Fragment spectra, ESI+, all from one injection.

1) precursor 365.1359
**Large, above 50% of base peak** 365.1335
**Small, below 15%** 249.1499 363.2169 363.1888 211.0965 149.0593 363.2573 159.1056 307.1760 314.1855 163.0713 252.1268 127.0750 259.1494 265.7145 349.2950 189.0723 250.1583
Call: The ion is C20H22NaO5+. This ion alone may not settle the call. RT 5.6 min.

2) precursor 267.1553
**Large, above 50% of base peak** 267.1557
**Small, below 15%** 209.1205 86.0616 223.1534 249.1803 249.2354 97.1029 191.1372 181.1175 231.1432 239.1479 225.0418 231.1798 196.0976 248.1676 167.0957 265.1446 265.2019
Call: Losses from the precursor: HCl to 231.1798. Low-mass fragments fit 97.1029 C7H13+, 86.0616 C4H8NO+. RT 5.4 min.

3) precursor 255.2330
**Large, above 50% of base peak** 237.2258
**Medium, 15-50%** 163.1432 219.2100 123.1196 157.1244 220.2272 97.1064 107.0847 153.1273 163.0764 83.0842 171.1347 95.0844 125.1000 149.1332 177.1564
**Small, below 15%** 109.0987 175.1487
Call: Best ion formula, uncertain: C16H31O2+. Some main peaks are unassigned, so the spectrum may be mixed. RT 5.8 min.

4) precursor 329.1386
**Large, above 50% of base peak** 163.0753 [C10H11O2+]
**Medium, 15-50%** 149.0587 [C9H9O2+]
**Small, below 15%** 119.0517 164.0778 293.2139 91.0538 [C7H7+] 119.0295 217.0803 105.0292 111.0852 124.0505 178.1067 295.1958 171.1312 162.9918 219.2104 185.0152
Call: Best ion formula, uncertain: C19H21O5+. This scan alone may not settle the call. Estimated probability 0.82. RT 5.7 min.

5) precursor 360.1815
**Large, above 50% of base peak** 163.0771 [C10H11O2+]
**Medium, 15-50%** 179.0700 [C10H11O3+] 164.0820 105.0350 [C7H5O+]
**Small, below 15%** 343.2576 325.2228 180.0703 180.0430 121.0276 [C7H5O2+] 360.1841 [precursor] 343.2103 217.1449 [C11H21O4+] 189.1104 [C9H17O4+] 201.1537 163.1060 209.1536 [C13H21O2+] 99.0395 109.1052
Call: Best ion formula, uncertain: C20H26NO5+. This scan alone may not settle the call. Estimated probability 0.86. RT 5.4 min.
Structure candidates for C20H22O5 [M+NH4]+, most likely first: 0.30 Di(propylene glycol) dibenzoate, CC(COCC(C)OC(=O)c1ccccc1)OC(=O)c1ccccc1 | 0.11 2-(2-benzoyloxypropoxy)propyl benzoate, CC(COC(=O)c1ccccc1)OCC(C)OC(=O)c1ccccc1 | 0.59 not listed

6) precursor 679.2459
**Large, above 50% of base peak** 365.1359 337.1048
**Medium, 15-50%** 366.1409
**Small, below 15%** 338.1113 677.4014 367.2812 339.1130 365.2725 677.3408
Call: Best ion formula, uncertain: C38H40NaO10+. This ion alone may not settle the call. Estimated probability 0.72. RT 5.6 min.

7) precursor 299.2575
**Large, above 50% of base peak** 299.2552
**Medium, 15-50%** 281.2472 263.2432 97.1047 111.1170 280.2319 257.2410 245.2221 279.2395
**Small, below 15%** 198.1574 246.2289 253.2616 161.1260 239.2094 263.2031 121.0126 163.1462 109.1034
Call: Best ion formula, uncertain: C18H35O3+. Some main peaks are unassigned, so the spectrum may be mixed. RT 5.6 min.

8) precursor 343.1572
**Large, above 50% of base peak** 163.0760 [C10H11O2+]
**Medium, 15-50%** 163.0492 105.0324 [C7H5O+] 325.2376
**Small, below 15%** 164.0780 97.0991 149.0697 341.1989 193.1314 177.1716 167.0814 237.0269 99.0711 283.0240 175.0763 [C11H11O2+] 233.2225 327.2962 309.2091
Call: Tentatively Di(propylene glycol) dibenzoate, CC(COCC(C)OC(=O)c1ccccc1)OC(=O)c1ccccc1 (C20H22O5, [M+H]+). This scan alone may not settle the call. Estimated probability 0.58. RT 5.6 min.
Structure candidates for C20H22O5 [M+H]+, most likely first: 0.58 Di(propylene glycol) dibenzoate, CC(COCC(C)OC(=O)c1ccccc1)OC(=O)c1ccccc1 | 0.06 2-(2-benzoyloxypropoxy)propyl benzoate, CC(COC(=O)c1ccccc1)OCC(C)OC(=O)c1ccccc1 | 0.06 3-(3-benzoyloxypropoxy)propyl benzoate, O=C(OCCCOCCCOC(=O)c1ccccc1)c1ccccc1 | 0.30 not listed

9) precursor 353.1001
**Large, above 50% of base peak** 353.0989 [precursor] 233.0778 [C11H14NaO4+]
**Small, below 15%** 234.0798 351.2049 351.2382 351.1656
Call: Ion C18H18NaO6+, likely [M+Na]+ of C18H18O6; structure open. This scan alone may not settle the call. Estimated probability 0.84. RT 5.6 min.
Structure candidates for C18H18O6 [M+Na]+, most likely first: 0.18 O=C(OCCOCCOC(=O)c1ccccc1O)c1ccccc1 (in silico) | 0.82 not listed

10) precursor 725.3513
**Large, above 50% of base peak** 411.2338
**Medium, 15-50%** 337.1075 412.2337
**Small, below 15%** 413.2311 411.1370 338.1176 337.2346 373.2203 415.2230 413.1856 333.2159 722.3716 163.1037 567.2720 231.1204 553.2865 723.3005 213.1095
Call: Best ion formula, uncertain: C38H54NaO12+. Estimated probability 0.52. RT 5.6 min.

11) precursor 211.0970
**Large, above 50% of base peak** 149.0603 [C9H9O2+ from *CCOC(=O)c1ccccc1]
**Medium, 15-50%** 105.0311
**Small, below 15%** 149.0145 198.0487 150.0654 134.0986 106.0312 147.1254 175.1159 195.1270 177.1124 109.1029
Call: Likely 2-(2-Hydroxyethoxy)ethyl benzoate, O=C(OCCOCCO)c1ccccc1 (C11H14O4, [M+H]+). This scan alone may not settle the call. Estimated probability 0.75. RT 5.3 min.
Structure candidates for C11H14O4 [M+H]+, most likely first: 0.75 2-(2-Hydroxyethoxy)ethyl benzoate, O=C(OCCOCCO)c1ccccc1 | 0.25 not listed

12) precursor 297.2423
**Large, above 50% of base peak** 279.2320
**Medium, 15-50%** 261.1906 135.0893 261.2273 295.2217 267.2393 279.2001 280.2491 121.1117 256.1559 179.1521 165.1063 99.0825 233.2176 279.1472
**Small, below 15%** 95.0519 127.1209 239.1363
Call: Best ion formula, uncertain: C18H33O3+. Some main peaks are unassigned, so the spectrum may be mixed. RT 5.7 min.

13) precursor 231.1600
**Large, above 50% of base peak** 101.0248 [C4H5O3+]
**Medium, 15-50%** 157.0879
**Small, below 15%** 158.0891
Call: Tentatively Dibutyl succinate, CCCCOC(=O)CCC(=O)OCCCC (C12H22O4, [M+H]+). This scan alone may not settle the call. Estimated probability 0.69. RT 5.7 min.
Structure candidates for C12H22O4 [M+H]+, most likely first: 0.69 Dibutyl succinate, CCCCOC(=O)CCC(=O)OCCCC | 0.04 Diisobutyl succinate, CC(C)COC(=O)CCC(=O)OCC(C)C | 0.27 not listed

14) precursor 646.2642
**Large, above 50% of base peak** 337.1048
**Medium, 15-50%** 315.1237 [C18H19O5+] 149.0591 [C9H9O2+] 335.2217 [C20H31O4+]
**Small, below 15%** 316.1222 [C10H22NO10+] 333.2049 [C20H29O4+] 332.1498 [C18H22NO5+] 338.1095 331.1562 [C19H23O5+] 150.0614 338.0740
Call: Tentatively Diethylene glycol dibenzoate, O=C(OCCOCCOC(=O)c1ccccc1)c1ccccc1 (C18H18O5, [2M+NH4]+). This ion alone may not settle the call. Estimated probability 0.69. RT 5.5 min.

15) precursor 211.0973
**Large, above 50% of base peak** 149.0605 [C9H9O2+]
**Medium, 15-50%** 99.0395 105.0336 [C7H5O+]
**Small, below 15%** 194.1235 193.2013 211.0957 [precursor] 99.9778 159.0294 156.0761 169.1081 195.0840 193.1207 175.1489 97.0673
Call: Ion C11H15O4+, likely [M+H]+ of C11H14O4; structure open. This scan alone may not settle the call. Estimated probability 0.83. RT 5.7 min.
Structure candidates for C11H14O4 [M+H]+, most likely first: 0.42 2-(2-Hydroxyethoxy)ethyl benzoate, O=C(OCCOCCO)c1ccccc1 | 0.58 not listed

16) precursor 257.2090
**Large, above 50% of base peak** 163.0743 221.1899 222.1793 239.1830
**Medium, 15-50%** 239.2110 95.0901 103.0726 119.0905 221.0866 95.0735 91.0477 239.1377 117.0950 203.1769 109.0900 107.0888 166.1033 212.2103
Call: Best ion formula, uncertain: C15H29O3+. This scan alone may not settle the call. Some main peaks are unassigned, so the spectrum may be mixed. RT 5.6 min.

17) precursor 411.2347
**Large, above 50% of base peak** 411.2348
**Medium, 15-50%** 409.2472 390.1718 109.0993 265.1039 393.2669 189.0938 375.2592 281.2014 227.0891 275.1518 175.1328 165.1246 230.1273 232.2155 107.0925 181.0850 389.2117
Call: The ion is C20H36NaO7+. This ion alone may not settle the call. RT 5.6 min.

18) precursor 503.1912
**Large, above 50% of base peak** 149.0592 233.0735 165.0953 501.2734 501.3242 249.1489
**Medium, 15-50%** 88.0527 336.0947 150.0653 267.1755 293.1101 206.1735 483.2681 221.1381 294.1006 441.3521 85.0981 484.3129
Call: The ion is C26H31O10+. This scan alone may not settle the call. Some main peaks are unassigned, so the spectrum may be mixed. RT 5.6 min.

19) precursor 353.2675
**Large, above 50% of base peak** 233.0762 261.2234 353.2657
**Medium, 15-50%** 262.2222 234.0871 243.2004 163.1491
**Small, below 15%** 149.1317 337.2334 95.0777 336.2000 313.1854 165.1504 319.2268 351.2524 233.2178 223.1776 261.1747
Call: The ion is C21H37O4+. This scan alone may not settle the call. RT 5.6 min.

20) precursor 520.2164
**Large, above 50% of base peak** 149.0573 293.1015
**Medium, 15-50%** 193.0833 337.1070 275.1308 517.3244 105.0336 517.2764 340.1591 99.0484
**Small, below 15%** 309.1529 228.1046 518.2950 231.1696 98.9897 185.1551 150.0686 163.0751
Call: The ion is C26H34NO10+. This scan alone may not settle the call. RT 5.6 min.

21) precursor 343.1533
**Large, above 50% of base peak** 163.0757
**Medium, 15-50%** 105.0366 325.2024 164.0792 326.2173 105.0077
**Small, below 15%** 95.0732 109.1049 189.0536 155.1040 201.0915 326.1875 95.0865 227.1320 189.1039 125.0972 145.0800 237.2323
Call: Tentatively Di(propylene glycol) dibenzoate, CC(COCC(C)OC(=O)c1ccccc1)OC(=O)c1ccccc1 or a related isomer (C20H22O5, [M+H]+). Some main peaks are unassigned, so the spectrum may be mixed. RT 5.4 min.

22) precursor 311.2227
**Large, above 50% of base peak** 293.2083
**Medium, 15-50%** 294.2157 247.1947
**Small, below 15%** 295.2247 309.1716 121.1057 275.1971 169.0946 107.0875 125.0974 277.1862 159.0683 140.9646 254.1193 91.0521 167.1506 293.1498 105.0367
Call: Best ion formula, uncertain: C18H31O4+. RT 5.6 min.

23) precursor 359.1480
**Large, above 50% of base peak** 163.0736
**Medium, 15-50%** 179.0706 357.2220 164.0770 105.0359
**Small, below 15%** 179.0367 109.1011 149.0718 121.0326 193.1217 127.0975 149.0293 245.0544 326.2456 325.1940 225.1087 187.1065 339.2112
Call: Best ion formula, uncertain: C20H23O6+. Some main peaks are unassigned, so the spectrum may be mixed. RT 5.3 min.

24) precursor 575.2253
**Large, above 50% of base peak** 337.1046
**Medium, 15-50%** 261.1118 338.1070
**Small, below 15%** 365.1426 [C22H21O5+] 338.0706 262.1126 361.1915 366.1420 363.1824 [C20H27O6+] 267.1619 [C15H23O4+] 573.3418 227.1037 [C13H16NaO2+] 572.3218 125.0852 319.0651 360.2025 187.1120 297.1120
Call: Best ion formula, uncertain: C31H36NaO9+. Estimated probability 0.60. RT 5.7 min.

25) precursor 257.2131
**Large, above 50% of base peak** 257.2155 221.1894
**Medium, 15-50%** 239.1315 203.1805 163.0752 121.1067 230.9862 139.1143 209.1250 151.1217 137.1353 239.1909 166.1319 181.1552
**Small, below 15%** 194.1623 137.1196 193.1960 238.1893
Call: Losses from the precursor: 3 H2O to 203.1805, CH2O2 + H2O to 193.1960. RT 5.6 min.

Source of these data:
Sample origin: Homo sapiens
Mass spectrometer: maXis
Study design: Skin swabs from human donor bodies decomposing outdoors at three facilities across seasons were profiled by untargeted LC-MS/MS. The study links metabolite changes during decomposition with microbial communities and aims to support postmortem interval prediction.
Run details: clinical group: deceased; extract: 80% methanol; treatment: decomposition of donor body outdoors; method: reverse phase C18, positive ESI, maXis II; material: skin swab
Data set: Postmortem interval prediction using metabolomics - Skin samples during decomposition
